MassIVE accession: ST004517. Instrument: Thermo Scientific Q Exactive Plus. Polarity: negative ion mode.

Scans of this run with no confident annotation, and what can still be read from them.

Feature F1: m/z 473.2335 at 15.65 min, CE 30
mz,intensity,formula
67.9784,6,
110.0007,1,
137.9954,1,
165.0196,2,C8H5O4-
213.0559,2,C13H9O3-
214.0640,2,
241.0515,3,C14H9O4-
242.0582,13,C14H10O4-•
270.0535,34,C15H10O5-•
271.0563,2,
471.2189,3,
473.2333,100,C30H33O5- precursor
Interpretation: Likely formula C30H34O5 ([M-H]-, ion C30H33O5-).
Ranked candidates for C30H34O5 [M-H]-: Psidial A, C=C1CCC2C(c3ccccc3)c3c(O)c(C=O)c(O)c(C=O)c3OC2(C)CCC2C1CC2(C)C: 0.05; Guajadial B, CC1=CCC(C)(C)C=CCC2(C)Oc3c(C=O)c(O)c(C=O)c(O)c3C(c3ccccc3)C2CC1: 0.05; CC1=CCCC2(C)C(c3ccccc3)c3c(O)c(C=O)c(O)c(C=O)c3OC2C2C(CC1)C2(C)C: 0.05; Psiguadial A, CC1CCC2C(C3C4(C)CCC13Oc1c(C=O)c(O)c(C=O)c(O)c1C4c1ccccc1)C2(C)C: 0.05; CC(C)C1CCC(C)C2CC3C(c4ccccc4)c4c(O)c(C=O)c(O)c(C=O)c4OC3(C)C=C12: 0.04; not listed: 0.76

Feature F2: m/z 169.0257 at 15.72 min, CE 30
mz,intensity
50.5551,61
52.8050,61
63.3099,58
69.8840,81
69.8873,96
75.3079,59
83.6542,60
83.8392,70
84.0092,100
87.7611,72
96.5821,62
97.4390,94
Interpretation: Composition C6H5N2O4-; not identified further. Some main peaks are unassigned, so the spectrum may be mixed.

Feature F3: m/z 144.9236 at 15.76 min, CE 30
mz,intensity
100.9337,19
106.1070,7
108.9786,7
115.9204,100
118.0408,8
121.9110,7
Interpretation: Likely inorganic or metal-containing ion.
